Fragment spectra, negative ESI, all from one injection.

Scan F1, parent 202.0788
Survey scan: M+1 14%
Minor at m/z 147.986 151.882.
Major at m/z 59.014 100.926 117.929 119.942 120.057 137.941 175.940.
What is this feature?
Unknown. Retention time: 1.7 min. Energy setting: 77.

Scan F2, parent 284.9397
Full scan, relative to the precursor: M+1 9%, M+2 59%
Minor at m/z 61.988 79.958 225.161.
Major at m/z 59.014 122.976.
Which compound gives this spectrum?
Reads as inorganic or metal-containing ion. This scan alone may not settle the call. Retention time: 1.7 min. Energy setting: 77.

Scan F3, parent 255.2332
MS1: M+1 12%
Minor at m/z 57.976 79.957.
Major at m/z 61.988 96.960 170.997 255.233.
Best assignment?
Tentative composition C16H31O2-. Some main peaks are unassigned, so the spectrum may be mixed. Retention time: 1.7 min. Energy setting: 77.

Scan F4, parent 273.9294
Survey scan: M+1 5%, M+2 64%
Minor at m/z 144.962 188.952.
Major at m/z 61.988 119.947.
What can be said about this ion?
Reads as inorganic or metal-containing ion. Retention time: 1.7 min. Energy setting: 77.

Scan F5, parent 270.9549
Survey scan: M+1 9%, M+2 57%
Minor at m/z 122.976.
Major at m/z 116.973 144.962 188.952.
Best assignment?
Reads as inorganic or metal-containing ion. Retention time: 1.7 min. Energy setting: 77.

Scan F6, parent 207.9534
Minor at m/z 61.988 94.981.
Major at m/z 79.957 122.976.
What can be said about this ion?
Reads as inorganic or metal-containing ion. Retention time: 1.7 min. Energy setting: 77.

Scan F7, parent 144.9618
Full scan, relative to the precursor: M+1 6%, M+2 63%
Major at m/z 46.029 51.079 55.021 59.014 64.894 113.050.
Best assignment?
Composition C6H3Cl2-; not identified further. May be an in-source fragment. Some main peaks are unassigned, so the spectrum may be mixed. Retention time: 1.7 min. Energy setting: 77.

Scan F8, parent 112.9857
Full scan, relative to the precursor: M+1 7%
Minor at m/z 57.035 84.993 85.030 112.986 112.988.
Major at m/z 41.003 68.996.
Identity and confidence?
Neutral losses: CO2 to 68.996. Likely Trifluoroacetic acid, O=C(O)C(F)(F)F (C2HF3O2, [M-H]-). Class: Carboxylic acids and derivatives. Retention time: 1.7 min. Energy setting: 77.
Ranked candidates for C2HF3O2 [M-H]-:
  Trifluoroacetic acid, O=C(O)C(F)(F)F: 80%
  none of these: 20%

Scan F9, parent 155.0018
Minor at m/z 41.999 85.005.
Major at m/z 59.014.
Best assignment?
Tentative composition C3H7O5S-. This scan alone may not settle the call. Retention time: 1.7 min. Energy setting: 77.

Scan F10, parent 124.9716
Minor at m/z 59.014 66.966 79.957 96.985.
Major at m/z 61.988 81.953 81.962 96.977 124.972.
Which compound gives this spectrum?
Reads as inorganic or metal-containing ion. Retention time: 1.7 min. Energy setting: 77.

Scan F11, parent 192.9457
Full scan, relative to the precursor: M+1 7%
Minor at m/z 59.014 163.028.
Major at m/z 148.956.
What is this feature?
Neutral losses: CO2 to 148.956. Retention time: 1.7 min. Energy setting: 77.

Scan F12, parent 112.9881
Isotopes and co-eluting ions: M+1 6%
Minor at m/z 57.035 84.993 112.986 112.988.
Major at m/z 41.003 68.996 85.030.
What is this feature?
C4HO4-; most likely C4H2O4 as [M-H]-. No structure assigned. Retention time: 1.7 min. Energy setting: 77.

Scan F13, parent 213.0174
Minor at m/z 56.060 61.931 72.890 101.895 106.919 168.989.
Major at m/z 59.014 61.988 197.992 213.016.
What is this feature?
Tentative composition C7H5N2O6-. Retention time: 1.7 min. Energy setting: 77.

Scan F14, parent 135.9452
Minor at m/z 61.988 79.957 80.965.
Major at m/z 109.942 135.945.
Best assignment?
Reads as inorganic or metal-containing ion. Retention time: 1.7 min. Energy setting: 77.

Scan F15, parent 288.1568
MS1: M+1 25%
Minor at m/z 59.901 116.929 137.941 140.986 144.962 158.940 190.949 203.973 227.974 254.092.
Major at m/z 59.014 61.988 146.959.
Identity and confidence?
Small ions: 59.014 C2H3O2-. Candidate ion formulas, none certain: C12H22N3O5- 0.31. Retention time: 1.7 min. Energy setting: 77.

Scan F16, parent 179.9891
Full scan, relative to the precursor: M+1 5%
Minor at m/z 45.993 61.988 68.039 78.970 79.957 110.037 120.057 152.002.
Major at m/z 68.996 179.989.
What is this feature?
C3F6NO-; most likely C3HF6NO as [M-H]-. No structure assigned. This scan alone may not settle the call. Retention time: 1.7 min. Energy setting: 77.
Ranked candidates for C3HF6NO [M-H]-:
  N-(1,1,1,3,3,3-hexafluoropropan-2-ylidene)hydroxylamine, ON=C(C(F)(F)F)C(F)(F)F: 21%
  2,2,2-trifluoro-N-(trifluoromethyl)acetamide, O=C(NC(F)(F)F)C(F)(F)F: 20%
  none of these: 59%

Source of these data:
Source: Mus musculus
Acquired on: Thermo orbitrap exploris 240
Material: differentiated brown adipocytes
Time: 2 h
Treatment: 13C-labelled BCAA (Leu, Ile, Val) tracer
Genotype: control (empty vector)
Sample: chromatography: HILIC; ACQUITY UPLC BEH Amide (100 × 2.1mm, 1.7um); Cell
Project: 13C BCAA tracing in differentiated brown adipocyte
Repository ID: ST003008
